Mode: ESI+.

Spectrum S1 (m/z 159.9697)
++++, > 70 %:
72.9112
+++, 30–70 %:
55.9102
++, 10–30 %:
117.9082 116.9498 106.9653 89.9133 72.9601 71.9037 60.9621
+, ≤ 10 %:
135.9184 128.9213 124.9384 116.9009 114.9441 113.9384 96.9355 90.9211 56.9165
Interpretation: Reads as inorganic or metal-containing ion. Eluted at 0.2 min.

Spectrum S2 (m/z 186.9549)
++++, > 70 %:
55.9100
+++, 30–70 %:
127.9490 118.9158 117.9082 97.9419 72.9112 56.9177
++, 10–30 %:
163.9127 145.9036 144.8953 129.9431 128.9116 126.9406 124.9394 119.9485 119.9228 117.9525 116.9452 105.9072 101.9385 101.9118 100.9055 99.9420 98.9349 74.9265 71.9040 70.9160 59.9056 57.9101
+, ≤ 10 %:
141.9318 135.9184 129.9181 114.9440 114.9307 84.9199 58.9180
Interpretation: Reads as inorganic or metal-containing ion. Eluted at 0.3 min.

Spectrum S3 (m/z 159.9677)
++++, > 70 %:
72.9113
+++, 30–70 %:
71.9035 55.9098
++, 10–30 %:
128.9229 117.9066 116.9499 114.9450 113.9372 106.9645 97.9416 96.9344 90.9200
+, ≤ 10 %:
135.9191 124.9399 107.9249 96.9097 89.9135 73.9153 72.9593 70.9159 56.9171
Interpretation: Reads as inorganic or metal-containing ion. Eluted at 0.3 min.

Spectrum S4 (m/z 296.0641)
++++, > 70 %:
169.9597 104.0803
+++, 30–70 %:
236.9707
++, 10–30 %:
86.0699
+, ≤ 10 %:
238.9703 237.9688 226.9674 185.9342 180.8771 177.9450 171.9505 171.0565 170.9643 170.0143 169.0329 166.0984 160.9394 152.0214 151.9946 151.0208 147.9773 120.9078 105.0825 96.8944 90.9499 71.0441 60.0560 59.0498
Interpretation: Best ion formula, uncertain: C8H20KNO6P+. This scan alone may not settle the call. Some main peaks are unassigned, so the spectrum may be mixed. Eluted at 0.4 min.

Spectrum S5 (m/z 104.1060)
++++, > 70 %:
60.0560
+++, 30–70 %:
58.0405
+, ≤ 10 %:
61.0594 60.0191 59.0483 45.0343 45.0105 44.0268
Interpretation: Likely Choline, C[N+](C)(C)CCO (C5H14NO, [M]+). This scan alone may not settle the call. Eluted at 0.5 min.
Possible structures for C5H14NO [M]+ (probability): Choline, C[N+](C)(C)CCO: 0.85 | none of these: 0.15
Fragment ions: 59.0483: C3H7O+ loss of C2H7N

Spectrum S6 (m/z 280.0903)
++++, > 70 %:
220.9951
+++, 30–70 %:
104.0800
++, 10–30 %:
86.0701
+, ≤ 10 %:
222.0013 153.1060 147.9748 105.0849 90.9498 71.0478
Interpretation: Ion formula C8H20NNaO6P+; adduct and structure open. This scan alone may not settle the call. Eluted at 0.5 min.

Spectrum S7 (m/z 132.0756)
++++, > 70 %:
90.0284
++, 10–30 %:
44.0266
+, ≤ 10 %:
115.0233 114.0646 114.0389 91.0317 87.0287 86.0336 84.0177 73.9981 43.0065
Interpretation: Best ion formula, uncertain: C4H10N3O2+. Eluted at 0.5 min.

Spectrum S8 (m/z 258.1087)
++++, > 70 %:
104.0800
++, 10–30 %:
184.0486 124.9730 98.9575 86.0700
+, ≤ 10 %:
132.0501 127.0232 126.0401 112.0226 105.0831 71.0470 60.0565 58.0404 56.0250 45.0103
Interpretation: Ion formula C8H21NO6P+; adduct and structure open. This scan alone may not settle the call. Some main peaks are unassigned, so the spectrum may be mixed. Eluted at 0.6 min.

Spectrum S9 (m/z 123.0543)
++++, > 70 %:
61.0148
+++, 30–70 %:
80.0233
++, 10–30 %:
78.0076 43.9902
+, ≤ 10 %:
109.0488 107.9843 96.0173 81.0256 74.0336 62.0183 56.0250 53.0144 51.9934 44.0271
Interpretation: Ion formula C6H7N2O+; adduct and structure open. This scan alone may not settle the call. Some main peaks are unassigned, so the spectrum may be mixed. Eluted at 0.6 min.

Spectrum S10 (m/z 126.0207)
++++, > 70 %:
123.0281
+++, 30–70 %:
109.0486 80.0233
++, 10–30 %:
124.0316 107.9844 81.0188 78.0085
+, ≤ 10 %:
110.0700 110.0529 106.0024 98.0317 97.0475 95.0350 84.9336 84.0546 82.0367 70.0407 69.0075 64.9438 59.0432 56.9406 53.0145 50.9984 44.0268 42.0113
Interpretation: Best ion formula, uncertain: C2H8NO3S+. This scan alone may not settle the call. Some main peaks are unassigned, so the spectrum may be mixed. Eluted at 0.6 min.

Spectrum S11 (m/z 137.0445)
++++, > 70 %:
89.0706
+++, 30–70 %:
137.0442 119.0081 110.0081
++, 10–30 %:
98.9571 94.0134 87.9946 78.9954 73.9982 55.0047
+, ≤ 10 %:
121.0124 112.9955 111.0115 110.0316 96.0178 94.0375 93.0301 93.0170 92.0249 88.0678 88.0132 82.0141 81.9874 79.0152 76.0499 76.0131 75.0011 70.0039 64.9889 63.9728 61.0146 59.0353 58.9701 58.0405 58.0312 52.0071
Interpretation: Best ion formula, uncertain: C5H5N4O+. This scan alone may not settle the call. Eluted at 0.8 min.

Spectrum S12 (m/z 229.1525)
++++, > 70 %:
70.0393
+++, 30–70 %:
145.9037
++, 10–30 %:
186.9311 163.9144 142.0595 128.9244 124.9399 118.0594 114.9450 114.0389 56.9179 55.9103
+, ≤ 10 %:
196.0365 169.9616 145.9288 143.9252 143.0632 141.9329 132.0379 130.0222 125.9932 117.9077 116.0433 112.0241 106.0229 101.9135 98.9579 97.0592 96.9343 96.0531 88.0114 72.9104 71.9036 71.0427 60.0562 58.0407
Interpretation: Best ion formula, uncertain: C11H21N2O3+. This scan alone may not settle the call. Some main peaks are unassigned, so the spectrum may be mixed. Eluted at 0.9 min.

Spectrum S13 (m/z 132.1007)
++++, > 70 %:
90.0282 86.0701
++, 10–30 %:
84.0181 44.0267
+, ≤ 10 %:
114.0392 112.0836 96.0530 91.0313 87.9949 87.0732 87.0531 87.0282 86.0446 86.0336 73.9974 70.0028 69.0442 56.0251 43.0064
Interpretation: Best ion formula, uncertain: C6H14NO2+. This scan alone may not settle the call. Some main peaks are unassigned, so the spectrum may be mixed. Eluted at 1.0 min.

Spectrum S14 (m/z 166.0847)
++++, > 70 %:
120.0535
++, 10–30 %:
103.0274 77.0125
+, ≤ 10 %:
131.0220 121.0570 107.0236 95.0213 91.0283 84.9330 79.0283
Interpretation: Best ion formula, uncertain: C9H12NO2+. This scan alone may not settle the call. Some main peaks are unassigned, so the spectrum may be mixed. Eluted at 1.3 min.

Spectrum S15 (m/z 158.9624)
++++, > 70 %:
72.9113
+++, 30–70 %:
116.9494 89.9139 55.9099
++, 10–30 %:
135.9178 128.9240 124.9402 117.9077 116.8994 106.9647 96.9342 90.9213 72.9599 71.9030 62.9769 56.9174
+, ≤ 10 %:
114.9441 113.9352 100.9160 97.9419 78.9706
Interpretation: Reads as inorganic or metal-containing ion. Eluted at 2.5 min.

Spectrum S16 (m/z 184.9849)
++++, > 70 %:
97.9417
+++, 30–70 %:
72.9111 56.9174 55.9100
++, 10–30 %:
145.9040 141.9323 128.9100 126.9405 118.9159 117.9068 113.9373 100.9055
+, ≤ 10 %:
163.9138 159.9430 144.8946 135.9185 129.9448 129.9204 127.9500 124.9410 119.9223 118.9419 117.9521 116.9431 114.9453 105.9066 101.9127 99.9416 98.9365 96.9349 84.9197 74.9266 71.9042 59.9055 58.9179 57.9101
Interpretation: Reads as inorganic or metal-containing ion. Eluted at 2.6 min.

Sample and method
Species: Mus musculus
MS platform: impact II
Method: reversed-phase C18, positive mode, Impact II QTOF
Study: Analysis of dietary 13C6 isotope tracing through untargeted metabolomics - Reversephasepositive part
Tags: Kidney
